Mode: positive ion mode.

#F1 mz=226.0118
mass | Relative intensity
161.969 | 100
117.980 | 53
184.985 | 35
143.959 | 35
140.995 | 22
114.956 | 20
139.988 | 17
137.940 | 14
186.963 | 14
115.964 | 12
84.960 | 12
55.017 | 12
Reads as inorganic or metal-containing ion. The spectrum may be mixed. RT 68 s. Energy setting: 30.

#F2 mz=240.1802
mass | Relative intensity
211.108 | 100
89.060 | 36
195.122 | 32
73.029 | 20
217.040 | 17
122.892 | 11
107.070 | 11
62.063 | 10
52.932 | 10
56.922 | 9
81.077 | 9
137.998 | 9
Ion formula probably C10H26NO5+. The call may need more than this one scan. The spectrum may be mixed. RT 77 s. Energy setting: 30.

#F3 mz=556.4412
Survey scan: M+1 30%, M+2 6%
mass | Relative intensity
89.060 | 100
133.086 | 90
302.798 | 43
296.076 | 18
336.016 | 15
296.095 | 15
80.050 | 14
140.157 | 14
C28H62NO9+; most likely C28H58O9 as [M+NH4]+. No structure assigned. Class: Organooxygen compounds. RT 85 s. Energy setting: 30.
Possible structures for C28H58O9 [M+NH4]+ (probability): Octaethylene glycol monododecyl ether, CCCCCCCCCCCCOCCOCCOCCOCCOCCOCCOCCOCCO: 46% | CCCCCCOCCOCCOCCOCCOCCOCCOCCOCCOCCCCCC: 5% | CCCCCCCOCCOCCOCCOCCOCCOCCOCCOCCOCCCCC: 4% | other: 45%
Peaks: 133.086 C6H13O3+ | 89.060 C4H9O2+

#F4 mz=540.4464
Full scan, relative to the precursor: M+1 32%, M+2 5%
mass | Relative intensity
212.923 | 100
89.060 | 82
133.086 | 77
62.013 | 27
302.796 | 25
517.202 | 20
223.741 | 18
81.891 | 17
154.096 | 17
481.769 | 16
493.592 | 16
Ion formula probably C28H62NO8+. Some main peaks are unassigned, so the spectrum may be mixed. RT 85 s. Energy setting: 30.

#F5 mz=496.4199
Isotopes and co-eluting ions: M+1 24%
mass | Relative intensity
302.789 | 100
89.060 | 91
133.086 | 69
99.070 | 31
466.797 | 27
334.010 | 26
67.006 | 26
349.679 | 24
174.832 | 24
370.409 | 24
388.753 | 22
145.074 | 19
No confident formula. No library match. RT 86 s. Energy setting: 30.

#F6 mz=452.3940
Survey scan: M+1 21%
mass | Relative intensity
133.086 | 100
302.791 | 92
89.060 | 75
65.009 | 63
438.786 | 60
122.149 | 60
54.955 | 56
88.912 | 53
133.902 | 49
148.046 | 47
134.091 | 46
Ion formula probably C24H54NO6+. Some main peaks are unassigned, so the spectrum may be mixed. RT 88 s. Energy setting: 30.

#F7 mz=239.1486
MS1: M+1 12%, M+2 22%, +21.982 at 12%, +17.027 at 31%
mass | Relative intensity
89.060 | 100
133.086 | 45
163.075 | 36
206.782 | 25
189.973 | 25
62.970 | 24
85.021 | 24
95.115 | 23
[M+H]+ of C10H22O6; best candidate, uncertain: pentaethylene glycol, OCCOCCOCCOCCOCCO. Some main peaks are unassigned, so the spectrum may be mixed. RT 89 s. Energy setting: 30.

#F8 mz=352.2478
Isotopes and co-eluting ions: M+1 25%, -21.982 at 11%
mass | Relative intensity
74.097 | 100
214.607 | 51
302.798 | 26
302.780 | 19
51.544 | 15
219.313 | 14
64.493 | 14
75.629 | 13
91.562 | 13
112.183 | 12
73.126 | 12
Ion formula probably C20H34NO4+. Some main peaks are unassigned, so the spectrum may be mixed. RT 103 s. Energy setting: 30.

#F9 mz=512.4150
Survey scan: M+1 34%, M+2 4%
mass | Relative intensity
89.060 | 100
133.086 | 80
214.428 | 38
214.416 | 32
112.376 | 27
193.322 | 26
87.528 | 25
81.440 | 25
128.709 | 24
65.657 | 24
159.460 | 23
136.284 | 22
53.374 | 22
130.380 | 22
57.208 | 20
Tentatively Dodecylheptaglycol, CCCCCCCCCCCCOCCOCCOCCOCCOCCOCCOCCO or a related isomer (C26H54O8, [M+NH4]+). Some main peaks are unassigned, so the spectrum may be mixed. RT 107 s. Energy setting: 30.

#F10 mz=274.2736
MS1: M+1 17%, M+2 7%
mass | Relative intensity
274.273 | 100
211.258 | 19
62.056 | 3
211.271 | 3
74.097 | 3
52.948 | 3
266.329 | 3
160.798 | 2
Ion formula probably C16H36NO2+. RT 115 s. Energy setting: 30.

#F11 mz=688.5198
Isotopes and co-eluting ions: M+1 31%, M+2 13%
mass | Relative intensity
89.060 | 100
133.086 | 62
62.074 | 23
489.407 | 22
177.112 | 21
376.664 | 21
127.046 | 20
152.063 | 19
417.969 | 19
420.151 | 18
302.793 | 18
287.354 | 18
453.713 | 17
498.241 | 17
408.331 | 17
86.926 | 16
Ion formula probably C34H74NO12+. RT 116 s. Energy setting: 30.

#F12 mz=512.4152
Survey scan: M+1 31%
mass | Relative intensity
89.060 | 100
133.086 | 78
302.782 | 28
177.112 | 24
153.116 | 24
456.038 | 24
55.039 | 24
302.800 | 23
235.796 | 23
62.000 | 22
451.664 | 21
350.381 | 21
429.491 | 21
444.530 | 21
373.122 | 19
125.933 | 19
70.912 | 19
Ion formula C26H58NO8+; adduct and structure open. A better scan would help confirm this. RT 117 s. Energy setting: 30.

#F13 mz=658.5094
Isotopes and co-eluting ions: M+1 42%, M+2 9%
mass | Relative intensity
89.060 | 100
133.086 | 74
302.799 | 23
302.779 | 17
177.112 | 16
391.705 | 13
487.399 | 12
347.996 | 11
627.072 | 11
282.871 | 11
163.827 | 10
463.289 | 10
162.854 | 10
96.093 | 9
C33H72NO11+; most likely C33H68O11 as [M+NH4]+. No structure assigned. RT 125 s. Energy setting: 30.
Possible structures for C33H68O11 [M+NH4]+ (probability): C13-Alcohol-10-ethoxylate, CCCCCCCCCCCCCOCCOCCOCCOCCOCCOCCOCCOCCOCCOCCO: 16% | other: 84%
Peaks: 177.112 C8H17O4+ | 133.086 C6H13O3+ | 89.060 C4H9O2+

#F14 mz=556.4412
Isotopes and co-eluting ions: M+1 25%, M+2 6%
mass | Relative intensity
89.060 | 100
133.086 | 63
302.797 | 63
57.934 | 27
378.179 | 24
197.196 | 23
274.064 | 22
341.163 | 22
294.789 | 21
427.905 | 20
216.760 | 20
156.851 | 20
C28H62NO9+; most likely C28H58O9 as [M+NH4]+. No structure assigned. Some main peaks are unassigned, so the spectrum may be mixed. RT 126 s. Energy setting: 30.

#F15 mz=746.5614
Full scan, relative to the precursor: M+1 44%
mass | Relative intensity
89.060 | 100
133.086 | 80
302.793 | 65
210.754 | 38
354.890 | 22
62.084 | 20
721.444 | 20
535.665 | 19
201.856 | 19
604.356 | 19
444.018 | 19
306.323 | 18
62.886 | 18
No confident formula. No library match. RT 127 s. Energy setting: 30.

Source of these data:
MS platform: Thermo Q Exactive HF-X Orbitrap
Sample: run type: pooled QC; method: data-dependent MS2, positive mode; chromatography: Reversed phase; Thermo Accucore C30 (150 x 2.1mm,2.6um); material: Hep3B Cells
Project: Hep3B PNPLA3 wild type and PNPLA3(I148M) lipidomics
